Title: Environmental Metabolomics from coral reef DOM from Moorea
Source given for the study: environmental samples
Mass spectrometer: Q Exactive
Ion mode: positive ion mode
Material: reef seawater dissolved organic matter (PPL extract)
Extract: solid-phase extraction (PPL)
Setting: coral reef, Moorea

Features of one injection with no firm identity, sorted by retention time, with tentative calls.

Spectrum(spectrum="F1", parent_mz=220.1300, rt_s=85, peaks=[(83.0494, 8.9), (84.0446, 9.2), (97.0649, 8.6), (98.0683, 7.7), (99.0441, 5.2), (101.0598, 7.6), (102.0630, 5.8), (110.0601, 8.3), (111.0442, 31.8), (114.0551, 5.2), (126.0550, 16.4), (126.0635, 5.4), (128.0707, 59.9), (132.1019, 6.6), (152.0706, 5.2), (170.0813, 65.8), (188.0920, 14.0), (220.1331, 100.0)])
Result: Ranked ion formulas (unconfirmed): C8H18N3O4+, score 0.51. The first would be C8H17N3O4 as [M+H]+. If C8H18N3O4+: main product ions: 132.1019 C6H14NO2+, 128.0707 C6H10NO2+, 126.0550 C6H8NO2+, 114.0551 C5H8NO2+, 111.0442 C6H7O2+, 110.0601 C6H8NO+, 101.0598 C5H9O2+, 99.0441 C5H7O2+, 97.0649 C6H9O+, 84.0446 C4H6NO+, 83.0494 C5H7O+.

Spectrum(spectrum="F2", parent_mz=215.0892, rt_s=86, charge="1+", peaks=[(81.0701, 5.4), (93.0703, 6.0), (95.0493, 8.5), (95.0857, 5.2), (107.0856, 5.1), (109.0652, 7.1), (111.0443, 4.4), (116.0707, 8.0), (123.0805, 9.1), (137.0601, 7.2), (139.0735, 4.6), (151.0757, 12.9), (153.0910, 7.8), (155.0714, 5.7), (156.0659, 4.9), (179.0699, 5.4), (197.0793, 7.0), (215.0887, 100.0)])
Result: Losses from the precursor: H2O to 197.0793. Low-mass fragments fit 156.0659 C7H10NO3+.

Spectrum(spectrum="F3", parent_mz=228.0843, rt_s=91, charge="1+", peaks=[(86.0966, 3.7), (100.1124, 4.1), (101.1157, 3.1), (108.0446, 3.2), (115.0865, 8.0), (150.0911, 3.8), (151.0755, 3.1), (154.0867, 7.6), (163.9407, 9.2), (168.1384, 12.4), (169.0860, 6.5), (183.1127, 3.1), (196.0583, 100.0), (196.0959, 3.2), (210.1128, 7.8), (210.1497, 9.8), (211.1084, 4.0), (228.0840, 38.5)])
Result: Likely formula C8H15NO5 ([M+Na]+, ion C8H15NNaO5+). (p = 0.79).
Peak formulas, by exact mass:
  228.0840 C8H15NNaO5+ precursor
  196.0583 C7H11NNaO4+
  154.0867 C8H12NO2+
  100.1124 C6H14N+

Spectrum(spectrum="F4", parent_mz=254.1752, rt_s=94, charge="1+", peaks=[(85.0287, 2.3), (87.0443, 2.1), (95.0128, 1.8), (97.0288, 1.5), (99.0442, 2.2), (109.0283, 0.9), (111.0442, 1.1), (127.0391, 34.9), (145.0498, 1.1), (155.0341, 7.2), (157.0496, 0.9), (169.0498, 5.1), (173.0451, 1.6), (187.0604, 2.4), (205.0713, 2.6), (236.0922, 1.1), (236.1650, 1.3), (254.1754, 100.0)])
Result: Ion formula probably C14H24NO3+. (p = 0.65).
Peak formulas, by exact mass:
  254.1754 C14H24NO3+ precursor
  127.0391 C6H7O3+
  99.0442 C5H7O2+
  97.0288 C5H5O2+
  95.0128 C5H3O2+
  87.0443 C4H7O2+
  85.0287 C4H5O2+

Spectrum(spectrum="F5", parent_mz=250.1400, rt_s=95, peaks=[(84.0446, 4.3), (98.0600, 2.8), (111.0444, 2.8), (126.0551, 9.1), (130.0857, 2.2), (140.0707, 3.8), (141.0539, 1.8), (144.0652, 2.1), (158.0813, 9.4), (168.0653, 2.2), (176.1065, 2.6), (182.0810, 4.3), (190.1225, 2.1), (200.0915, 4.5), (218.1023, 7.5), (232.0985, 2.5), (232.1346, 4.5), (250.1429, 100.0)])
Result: Ranked ion formulas (unconfirmed): C9H20N3O5+, score 0.76. The first would be C9H19N3O5 as [M+H]+. If C9H20N3O5+: assigned ions: 168.0653 C8H10NO3+, 158.0813 C7H12NO3+, 144.0652 C6H10NO3+, 141.0539 C7H9O3+, 140.0707 C7H10NO2+, 130.0857 C6H12NO2+, 126.0551 C6H8NO2+, 111.0444 C6H7O2+, 98.0600 C5H8NO+, 84.0446 C4H6NO+.

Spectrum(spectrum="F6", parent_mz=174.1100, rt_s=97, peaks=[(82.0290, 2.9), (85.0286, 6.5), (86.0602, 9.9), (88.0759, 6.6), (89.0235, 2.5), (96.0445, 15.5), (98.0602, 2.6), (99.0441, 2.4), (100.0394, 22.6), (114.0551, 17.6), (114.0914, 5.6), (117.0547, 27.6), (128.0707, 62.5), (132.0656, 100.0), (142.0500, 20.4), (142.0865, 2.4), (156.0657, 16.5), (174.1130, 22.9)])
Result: Likely formula C8H15NO3 ([M+H]+, ion C8H16NO3+). (p = 0.90).
Peak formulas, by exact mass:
  174.1130 C8H16NO3+ precursor
  132.0656 C5H10NO3+
  128.0707 C6H10NO2+
  117.0547 C5H9O3+
  114.0914 C6H12NO+
  114.0551 C5H8NO2+
  100.0394 C4H6NO2+
  96.0445 C5H6NO+
  88.0759 C4H10NO+
  86.0602 C4H8NO+
  85.0286 C4H5O2+

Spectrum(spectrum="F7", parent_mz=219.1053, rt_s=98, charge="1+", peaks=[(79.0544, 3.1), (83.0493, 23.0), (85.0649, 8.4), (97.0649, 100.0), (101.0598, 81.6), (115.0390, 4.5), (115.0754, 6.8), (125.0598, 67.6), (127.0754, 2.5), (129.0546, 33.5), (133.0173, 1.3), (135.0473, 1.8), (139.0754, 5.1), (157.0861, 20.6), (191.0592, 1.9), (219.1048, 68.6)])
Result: Ion formula probably C10H19O3S+. (p = 0.88).
Peak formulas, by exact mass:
  219.1048 C10H19O3S+ precursor
  157.0861 C8H13O3+
  139.0754 C8H11O2+
  129.0546 C6H9O3+
  125.0598 C7H9O2+
  115.0754 C6H11O2+
  115.0390 C5H7O3+
  101.0598 C5H9O2+
  97.0649 C6H9O+
  85.0649 C5H9O+
  83.0493 C5H7O+

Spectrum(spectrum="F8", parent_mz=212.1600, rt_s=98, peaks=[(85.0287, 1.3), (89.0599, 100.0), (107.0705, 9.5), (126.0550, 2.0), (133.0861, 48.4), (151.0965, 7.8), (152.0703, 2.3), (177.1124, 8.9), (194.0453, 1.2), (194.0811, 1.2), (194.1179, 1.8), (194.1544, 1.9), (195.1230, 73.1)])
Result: Low-mass fragments fit 151.0965 C6H15O4+, 107.0705 C4H11O3+.

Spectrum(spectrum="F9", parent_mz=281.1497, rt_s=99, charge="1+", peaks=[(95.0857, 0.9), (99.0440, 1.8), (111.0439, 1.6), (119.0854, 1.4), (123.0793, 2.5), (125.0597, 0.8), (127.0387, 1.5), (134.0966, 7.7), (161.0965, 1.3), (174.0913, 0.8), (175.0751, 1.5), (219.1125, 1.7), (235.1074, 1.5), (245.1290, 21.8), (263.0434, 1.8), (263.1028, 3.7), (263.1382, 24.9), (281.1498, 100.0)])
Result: Ion formula probably C14H21N2O4+.

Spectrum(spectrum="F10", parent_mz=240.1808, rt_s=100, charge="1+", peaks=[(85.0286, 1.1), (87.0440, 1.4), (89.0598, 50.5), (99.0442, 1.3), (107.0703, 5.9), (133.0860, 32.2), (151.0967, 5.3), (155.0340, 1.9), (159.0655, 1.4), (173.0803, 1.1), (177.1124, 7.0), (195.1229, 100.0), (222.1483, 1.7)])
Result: [M+NH4]+ of C10H22O5, probably 3,6,9,12-Tetraoxatetradecan-1-ol, CCOCCOCCOCCOCCO. Class: Organooxygen compounds. (p = 0.73).
Peak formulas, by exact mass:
  195.1229 C8H19O5+
  177.1124 C8H17O4+
  151.0967 C6H15O4+ (piece *OCCOCCOCCO)
  107.0703 C4H11O3+ (piece *OCCOCCO)
  89.0598 C4H9O2+
Ranked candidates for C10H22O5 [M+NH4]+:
  3,6,9,12-Tetraoxatetradecan-1-ol, CCOCCOCCOCCOCCO (0.73)
  other (0.27)

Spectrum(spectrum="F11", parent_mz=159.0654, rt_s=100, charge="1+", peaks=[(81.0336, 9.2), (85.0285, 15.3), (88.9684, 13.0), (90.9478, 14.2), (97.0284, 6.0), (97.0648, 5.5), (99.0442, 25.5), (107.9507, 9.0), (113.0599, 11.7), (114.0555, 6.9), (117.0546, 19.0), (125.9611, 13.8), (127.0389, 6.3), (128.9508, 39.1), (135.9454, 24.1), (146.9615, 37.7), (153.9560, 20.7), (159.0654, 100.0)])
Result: Composition C7H11O4+; not identified further. Possibly formed in the source.

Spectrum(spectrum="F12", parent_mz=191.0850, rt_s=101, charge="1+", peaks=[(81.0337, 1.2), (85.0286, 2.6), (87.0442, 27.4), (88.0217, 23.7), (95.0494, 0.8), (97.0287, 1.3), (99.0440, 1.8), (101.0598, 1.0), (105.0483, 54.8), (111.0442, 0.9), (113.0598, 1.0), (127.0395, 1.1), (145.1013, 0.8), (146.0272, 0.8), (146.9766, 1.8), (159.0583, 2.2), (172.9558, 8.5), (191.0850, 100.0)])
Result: Likely formula C7H14N2O2S ([M+H]+, ion C7H15N2O2S+). (p = 0.84).
Peak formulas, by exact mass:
  191.0850 C7H15N2O2S+ precursor
  105.0483 C3H9N2S+
  88.0217 C3H6NS+
  87.0442 C4H7O2+
  85.0286 C4H5O2+

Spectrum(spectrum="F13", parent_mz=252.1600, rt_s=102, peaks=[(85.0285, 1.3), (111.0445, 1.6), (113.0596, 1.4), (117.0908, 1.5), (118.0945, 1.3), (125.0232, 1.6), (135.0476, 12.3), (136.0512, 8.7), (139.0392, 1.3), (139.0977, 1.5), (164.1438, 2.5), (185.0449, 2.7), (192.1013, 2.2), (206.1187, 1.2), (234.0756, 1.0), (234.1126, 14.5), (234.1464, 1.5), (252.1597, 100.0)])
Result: Ion formula probably C14H22NO3+. This ion alone may not settle the call.

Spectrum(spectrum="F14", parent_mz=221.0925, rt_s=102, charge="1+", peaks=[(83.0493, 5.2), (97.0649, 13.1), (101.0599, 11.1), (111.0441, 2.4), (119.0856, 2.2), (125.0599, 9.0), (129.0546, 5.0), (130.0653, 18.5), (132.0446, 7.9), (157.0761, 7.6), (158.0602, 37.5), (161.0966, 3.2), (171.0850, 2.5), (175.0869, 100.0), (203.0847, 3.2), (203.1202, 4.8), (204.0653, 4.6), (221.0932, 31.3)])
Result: [M+H]+ of C11H12N2O3; best candidate, uncertain: Oxindolylalanine, NC(CC1C(=O)Nc2ccccc21)C(=O)O. (p = 0.62).
Peak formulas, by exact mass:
  221.0932 C11H13N2O3+ precursor
  204.0653 C11H10NO3+
  175.0869 C10H11N2O+
  158.0602 C10H8NO+
  157.0761 C10H9N2+
  132.0446 C8H6NO+
  130.0653 C9H8N+
  129.0546 C6H9O3+
  125.0599 C7H9O2+
  101.0599 C5H9O2+
  97.0649 C6H9O+
  83.0493 C5H7O+
Ranked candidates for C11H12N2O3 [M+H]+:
  Oxindolylalanine, NC(CC1C(=O)Nc2ccccc21)C(=O)O (0.62)
  O=C(O)C1CC2c3ccccc3NOC2N1 (0.04)
  2-(3-amino-2-oxo-3,4-dihydro-1H-quinolin-4-yl)acetic acid, NC1C(=O)Nc2ccccc2C1CC(=O)O (0.04)
  O=C(O)C1CC2(O)c3ccccc3NC2N1 (0.03)
  other (0.27)

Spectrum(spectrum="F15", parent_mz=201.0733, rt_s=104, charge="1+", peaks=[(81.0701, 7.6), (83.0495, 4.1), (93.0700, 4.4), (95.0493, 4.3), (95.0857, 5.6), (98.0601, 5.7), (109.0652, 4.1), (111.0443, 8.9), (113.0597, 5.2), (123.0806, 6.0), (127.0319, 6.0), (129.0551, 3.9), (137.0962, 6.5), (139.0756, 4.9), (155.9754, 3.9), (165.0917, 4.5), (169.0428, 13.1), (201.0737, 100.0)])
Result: Ion formula probably C7H14NaO5+. This scan alone may not settle the call.

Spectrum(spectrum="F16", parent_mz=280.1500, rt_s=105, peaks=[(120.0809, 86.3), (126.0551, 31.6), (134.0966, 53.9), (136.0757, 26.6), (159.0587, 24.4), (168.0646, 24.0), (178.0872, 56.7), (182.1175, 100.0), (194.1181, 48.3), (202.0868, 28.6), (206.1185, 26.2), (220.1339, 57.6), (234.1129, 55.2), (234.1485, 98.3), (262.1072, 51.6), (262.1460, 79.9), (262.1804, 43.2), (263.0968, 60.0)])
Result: Not annotated.

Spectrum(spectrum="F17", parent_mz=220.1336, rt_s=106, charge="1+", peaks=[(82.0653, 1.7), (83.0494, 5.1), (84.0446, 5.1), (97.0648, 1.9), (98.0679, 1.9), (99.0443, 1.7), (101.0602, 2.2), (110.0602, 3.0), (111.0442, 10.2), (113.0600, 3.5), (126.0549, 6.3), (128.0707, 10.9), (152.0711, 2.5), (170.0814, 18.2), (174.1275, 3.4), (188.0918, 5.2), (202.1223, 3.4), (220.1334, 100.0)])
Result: Likely formula C13H17NO2 ([M+H]+, ion C13H18NO2+). (p = 0.78).
Peak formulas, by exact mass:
  220.1334 C13H18NO2+ precursor
  202.1223 C13H16NO+
  174.1275 C12H16N+
  152.0711 C8H10NO2+
  128.0707 C6H10NO2+
  126.0549 C6H8NO2+
  113.0600 C6H9O2+
  111.0442 C6H7O2+
  110.0602 C6H8NO+
  101.0602 C5H9O2+
  99.0443 C5H7O2+
  97.0648 C6H9O+
  84.0446 C4H6NO+
  83.0494 C5H7O+
  82.0653 C5H8N+

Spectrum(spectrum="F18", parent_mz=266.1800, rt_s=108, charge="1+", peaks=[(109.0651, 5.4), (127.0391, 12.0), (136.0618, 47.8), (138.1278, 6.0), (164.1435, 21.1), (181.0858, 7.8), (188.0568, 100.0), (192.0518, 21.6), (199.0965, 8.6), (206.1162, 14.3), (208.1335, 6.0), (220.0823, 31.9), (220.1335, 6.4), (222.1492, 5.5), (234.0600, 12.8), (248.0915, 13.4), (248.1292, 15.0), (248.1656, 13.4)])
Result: No annotation.

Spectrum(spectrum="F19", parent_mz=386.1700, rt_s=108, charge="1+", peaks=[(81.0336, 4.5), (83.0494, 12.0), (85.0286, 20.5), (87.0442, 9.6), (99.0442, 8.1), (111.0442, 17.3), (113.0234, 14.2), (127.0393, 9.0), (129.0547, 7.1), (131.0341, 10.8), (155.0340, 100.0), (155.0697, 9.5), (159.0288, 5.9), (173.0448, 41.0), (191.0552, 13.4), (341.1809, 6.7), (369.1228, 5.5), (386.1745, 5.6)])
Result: Low-mass fragments fit 173.0448 C7H9O5+, 159.0288 C6H7O5+, 155.0340 C7H7O4+, 131.0341 C5H7O4+, 129.0547 C6H9O3+, 127.0393 C6H7O3+, 113.0234 C5H5O3+, 111.0442 C6H7O2+, 99.0442 C5H7O2+, 87.0442 C4H7O2+, 85.0286 C4H5O2+, 83.0494 C5H7O+.

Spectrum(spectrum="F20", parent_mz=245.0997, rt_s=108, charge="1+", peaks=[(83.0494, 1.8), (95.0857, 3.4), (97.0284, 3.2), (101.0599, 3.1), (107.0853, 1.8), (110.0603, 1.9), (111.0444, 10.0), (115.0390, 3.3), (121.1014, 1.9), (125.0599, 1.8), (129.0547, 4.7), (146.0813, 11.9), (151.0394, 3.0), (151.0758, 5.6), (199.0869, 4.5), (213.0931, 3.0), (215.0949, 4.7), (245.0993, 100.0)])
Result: Low-mass fragments fit 121.1014 C9H13+, 110.0603 C6H8NO+, 107.0853 C8H11+, 101.0599 C5H9O2+, 95.0857 C7H11+, 83.0494 C5H7O+.

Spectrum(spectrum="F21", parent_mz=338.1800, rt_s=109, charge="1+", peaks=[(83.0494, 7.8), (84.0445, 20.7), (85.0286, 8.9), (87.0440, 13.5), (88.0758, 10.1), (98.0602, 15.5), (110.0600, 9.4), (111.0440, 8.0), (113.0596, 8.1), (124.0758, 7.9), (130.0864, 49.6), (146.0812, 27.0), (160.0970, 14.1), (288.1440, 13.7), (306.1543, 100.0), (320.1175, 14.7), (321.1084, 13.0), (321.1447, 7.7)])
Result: Likely formula C14H27NO8 ([M+H]+, ion C14H28NO8+). (p = 0.84).
Peak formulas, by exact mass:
  306.1543 C13H24NO7+
  288.1440 C13H22NO6+
  160.0970 C7H14NO3+
  146.0812 C6H12NO3+
  130.0864 C6H12NO2+
  124.0758 C7H10NO+
  113.0596 C6H9O2+
  111.0440 C6H7O2+
  110.0600 C6H8NO+
  98.0602 C5H8NO+
  88.0758 C4H10NO+
  87.0440 C4H7O2+
  85.0286 C4H5O2+
  84.0445 C4H6NO+
  83.0494 C5H7O+

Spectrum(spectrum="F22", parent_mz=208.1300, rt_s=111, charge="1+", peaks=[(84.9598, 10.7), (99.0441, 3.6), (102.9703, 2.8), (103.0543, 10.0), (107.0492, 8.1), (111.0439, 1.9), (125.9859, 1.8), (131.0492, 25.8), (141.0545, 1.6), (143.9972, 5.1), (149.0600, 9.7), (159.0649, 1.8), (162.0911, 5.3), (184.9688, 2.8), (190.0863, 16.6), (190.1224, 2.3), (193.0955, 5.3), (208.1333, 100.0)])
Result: Low-mass fragments fit 162.0911 C10H12NO+, 99.0441 C5H7O2+.

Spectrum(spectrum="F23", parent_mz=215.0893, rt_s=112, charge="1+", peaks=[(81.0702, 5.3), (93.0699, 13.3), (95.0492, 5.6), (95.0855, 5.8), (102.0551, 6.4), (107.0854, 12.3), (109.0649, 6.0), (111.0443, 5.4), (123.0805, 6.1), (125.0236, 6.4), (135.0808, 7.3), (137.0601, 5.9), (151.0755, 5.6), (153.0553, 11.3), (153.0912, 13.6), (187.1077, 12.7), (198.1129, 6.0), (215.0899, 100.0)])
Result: Ion formula probably C8H16NaO5+. This scan alone may not settle the call.

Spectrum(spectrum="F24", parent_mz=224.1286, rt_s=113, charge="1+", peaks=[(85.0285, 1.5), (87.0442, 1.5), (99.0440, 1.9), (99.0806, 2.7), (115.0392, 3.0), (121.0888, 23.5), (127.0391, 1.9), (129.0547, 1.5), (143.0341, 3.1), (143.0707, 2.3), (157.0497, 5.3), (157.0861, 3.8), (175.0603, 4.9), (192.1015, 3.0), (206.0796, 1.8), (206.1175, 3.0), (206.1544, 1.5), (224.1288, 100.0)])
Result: Ion formula probably C12H18NO3+. (p = 0.54).
Peak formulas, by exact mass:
  224.1288 C12H18NO3+ precursor
  206.1175 C12H16NO2+
  192.1015 C11H14NO2+
  157.0861 C8H13O3+
  143.0707 C7H11O3+
  129.0547 C6H9O3+
  127.0391 C6H7O3+
  121.0888 C8H11N+•
  115.0392 C5H7O3+
  99.0806 C6H11O+
  99.0440 C5H7O2+
  87.0442 C4H7O2+
  85.0285 C4H5O2+

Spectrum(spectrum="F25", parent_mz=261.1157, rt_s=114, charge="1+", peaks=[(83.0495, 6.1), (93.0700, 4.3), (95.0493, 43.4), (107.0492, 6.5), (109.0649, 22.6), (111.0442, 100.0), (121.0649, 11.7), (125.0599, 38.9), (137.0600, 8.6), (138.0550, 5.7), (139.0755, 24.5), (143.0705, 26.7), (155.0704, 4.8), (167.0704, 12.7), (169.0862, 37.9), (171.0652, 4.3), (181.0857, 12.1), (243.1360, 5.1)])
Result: Ranked ion formulas (unconfirmed): C12H21O4S+, score 0.76. If C12H21O4S+: main product ions: 181.0857 C10H13O3+, 171.0652 C8H11O4+, 169.0862 C9H13O3+, 167.0704 C9H11O3+, 155.0704 C8H11O3+, 143.0705 C7H11O3+, 139.0755 C8H11O2+, 137.0600 C8H9O2+, 125.0599 C7H9O2+, 121.0649 C8H9O+, 111.0442 C6H7O2+, 109.0649 C7H9O+, 107.0492 C7H7O+, 95.0493 C6H7O+, 93.0700 C7H9+, 83.0495 C5H7O+.
